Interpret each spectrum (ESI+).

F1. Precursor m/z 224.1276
(58.0658,86) [C3H8N+]
(60.0815,93) [C3H10N+]
(74.0970,20) [C4H12N+]
(79.0548,35) [C6H7+]
(93.0702,118) [C7H9+]
(113.9640,16)
(121.0648,124) [C8H9O+]
(131.9743,33)
(141.9583,32)
(153.9591,26)
(155.9744,123)
(156.9833,47)
(159.9689,123)
(165.0544,428) [C9H9O3+]
(174.9929,24)
(177.9561,109)
(200.9721,131)
(224.1277,999) [C12H18NO3+ (precursor)]
ID: Ion formula probably C12H18NO3+. (p = 0.66). Elutes at 4.8 min.

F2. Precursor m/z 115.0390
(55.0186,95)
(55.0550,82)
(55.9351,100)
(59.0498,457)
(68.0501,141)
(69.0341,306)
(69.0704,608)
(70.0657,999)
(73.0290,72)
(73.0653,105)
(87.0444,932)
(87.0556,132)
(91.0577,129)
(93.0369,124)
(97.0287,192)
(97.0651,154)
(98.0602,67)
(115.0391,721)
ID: Neutral losses: H2O to 97.0287, CO to 87.0444, CH2O2 to 69.0341. By mass alone: 97.0287 C5H5O2+, 87.0444 C4H7O2+. Elutes at 4.8 min.

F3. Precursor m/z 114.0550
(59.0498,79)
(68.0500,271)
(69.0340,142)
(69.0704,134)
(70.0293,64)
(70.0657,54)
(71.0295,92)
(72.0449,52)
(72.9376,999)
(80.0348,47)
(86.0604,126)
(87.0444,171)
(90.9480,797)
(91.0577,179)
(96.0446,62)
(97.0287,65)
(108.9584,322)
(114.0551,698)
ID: Ion formula probably C5H8NO2+. The call may need more than this one scan. Elutes at 4.8 min.

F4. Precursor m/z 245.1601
(70.0656,108) [C4H8N+]
(71.0609,87) [C3H7N2+]
(74.0606,298) [C3H8NO+]
(113.0348,61) [C4H5N2O2+]
(114.0917,68) [C6H12NO+]
(115.0868,195) [C5H11N2O+]
(116.0709,56) [C5H10NO2+]
(127.0871,42) [C6H11N2O+]
(130.0499,474) [C5H8NO3+]
(140.0703,521) [C7H10NO2+]
(157.0969,225) [C7H13N2O2+]
(158.0809,342) [C7H12NO3+]
(172.1087,59) [C7H14N3O2+]
(175.1074,253) [C7H15N2O3+]
(185.0919,95) [C8H13N2O3+]
(203.1498,86) [C8H19N4O2+]
(214.1183,169) [C9H16N3O3+]
(245.1613,999) [C10H21N4O3+ (precursor)]
ID: Ion formula probably C10H21N4O3+. The call may need more than this one scan. (p = 0.76). Elutes at 4.8 min.

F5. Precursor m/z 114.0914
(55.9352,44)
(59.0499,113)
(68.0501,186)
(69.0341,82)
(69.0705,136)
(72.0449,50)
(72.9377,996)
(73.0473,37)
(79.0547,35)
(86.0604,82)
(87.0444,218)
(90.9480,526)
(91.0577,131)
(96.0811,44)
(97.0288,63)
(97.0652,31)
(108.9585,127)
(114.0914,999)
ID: C6H12NO+; most likely C6H11NO as [M+H]+. No structure assigned. Elutes at 4.8 min.

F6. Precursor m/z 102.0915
(55.0549,56) [C4H7+]
(56.0502,156) [C3H6N+]
(56.0583,70)
(56.9655,147)
(57.0342,132) [C3H5O+]
(57.0706,124) [C4H9+]
(58.0658,141) [C3H8N+]
(60.0451,870) [C2H6NO+]
(61.0403,93)
(72.0813,68) [C4H10N+]
(74.0605,204) [C3H8NO+]
(74.0970,347) [C4H12N+]
(79.0183,61)
(84.0448,129)
(85.0288,870)
(88.0234,98)
(97.0078,88)
(102.0915,999) [C5H12NO+ (precursor)]
ID: Ion formula probably C5H12NO+. (p = 0.87). Elutes at 4.7 min.

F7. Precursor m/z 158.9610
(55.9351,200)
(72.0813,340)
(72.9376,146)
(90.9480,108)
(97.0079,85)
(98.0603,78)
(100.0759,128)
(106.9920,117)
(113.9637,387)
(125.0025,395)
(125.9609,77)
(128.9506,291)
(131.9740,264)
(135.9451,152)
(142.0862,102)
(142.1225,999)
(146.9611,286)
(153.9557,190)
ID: Likely inorganic or metal-containing ion. (p = 0.80). Elutes at 4.8 min.

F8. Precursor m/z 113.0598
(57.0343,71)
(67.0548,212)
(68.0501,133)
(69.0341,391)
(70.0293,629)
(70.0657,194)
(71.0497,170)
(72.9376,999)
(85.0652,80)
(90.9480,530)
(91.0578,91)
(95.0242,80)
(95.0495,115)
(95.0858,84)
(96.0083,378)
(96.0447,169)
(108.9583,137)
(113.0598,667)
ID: Neutral losses: H2O to 95.0495, C2H2O to 71.0497, CH2O2 to 67.0548. By mass alone: 95.0495 C6H7O+, 85.0652 C5H9O+. Elutes at 4.8 min.

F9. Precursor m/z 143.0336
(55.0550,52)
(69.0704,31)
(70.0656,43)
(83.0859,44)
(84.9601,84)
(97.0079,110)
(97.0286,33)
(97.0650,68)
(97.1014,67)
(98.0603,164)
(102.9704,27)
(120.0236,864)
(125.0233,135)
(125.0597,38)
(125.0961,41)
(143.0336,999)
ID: C6H7O4+; most likely C6H6O4 as [M+H]+. No structure assigned. Elutes at 4.8 min.

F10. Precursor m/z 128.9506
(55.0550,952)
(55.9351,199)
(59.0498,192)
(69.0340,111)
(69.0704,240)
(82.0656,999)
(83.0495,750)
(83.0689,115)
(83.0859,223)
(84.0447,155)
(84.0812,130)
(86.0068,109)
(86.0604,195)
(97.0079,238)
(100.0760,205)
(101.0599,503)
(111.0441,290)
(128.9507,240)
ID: No confident match or formula. Elutes at 4.8 min.

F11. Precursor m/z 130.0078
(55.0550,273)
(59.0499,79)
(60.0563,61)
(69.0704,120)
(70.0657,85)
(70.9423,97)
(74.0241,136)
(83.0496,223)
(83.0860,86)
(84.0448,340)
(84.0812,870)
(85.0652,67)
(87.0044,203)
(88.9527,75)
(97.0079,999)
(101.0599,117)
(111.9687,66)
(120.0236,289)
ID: Unassigned. Elutes at 4.7 min.

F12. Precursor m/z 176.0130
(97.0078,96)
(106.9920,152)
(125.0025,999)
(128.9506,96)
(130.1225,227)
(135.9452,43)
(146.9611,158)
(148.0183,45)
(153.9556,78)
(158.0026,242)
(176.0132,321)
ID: Neutral losses: H2O to 158.0026. Elutes at 4.7 min.

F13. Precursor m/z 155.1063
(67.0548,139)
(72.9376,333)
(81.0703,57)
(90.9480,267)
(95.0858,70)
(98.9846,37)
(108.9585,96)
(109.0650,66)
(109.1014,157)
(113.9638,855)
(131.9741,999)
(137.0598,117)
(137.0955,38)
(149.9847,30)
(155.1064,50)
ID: C9H15O2+; most likely C9H14O2 as [M+H]+. No structure assigned. Some main peaks are unassigned, so the spectrum may be mixed. Elutes at 4.8 min.

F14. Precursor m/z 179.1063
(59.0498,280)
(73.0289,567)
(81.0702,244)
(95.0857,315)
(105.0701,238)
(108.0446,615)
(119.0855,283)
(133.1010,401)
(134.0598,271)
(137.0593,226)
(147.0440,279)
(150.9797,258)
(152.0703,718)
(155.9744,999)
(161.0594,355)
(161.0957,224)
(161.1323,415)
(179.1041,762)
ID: Neutral losses: H2O to 161.0957, C3H6 to 137.0593, CH2O2 to 133.1010, C2H4O2 to 119.0855. By mass alone: 161.0957 C11H13O+, 133.1010 C10H13+, 119.0855 C9H11+, 108.0446 C6H6NO+, 105.0701 C8H9+, 95.0857 C7H11+, 81.0702 C6H9+, 73.0289 C3H5O2+. Elutes at 4.7 min.

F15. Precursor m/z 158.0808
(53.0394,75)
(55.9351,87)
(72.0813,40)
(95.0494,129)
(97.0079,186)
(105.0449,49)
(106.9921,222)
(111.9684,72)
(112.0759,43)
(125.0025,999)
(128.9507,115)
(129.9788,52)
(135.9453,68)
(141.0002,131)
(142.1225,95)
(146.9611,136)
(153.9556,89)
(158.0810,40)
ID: Ion formula probably C7H12NO3+. Some main peaks are unassigned, so the spectrum may be mixed. Elutes at 4.7 min.

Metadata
Source: Mus musculus
Run details: treatment: high-fat diet
Study: The effect of Hyperoside in High-fat Fed mus on Metabolism
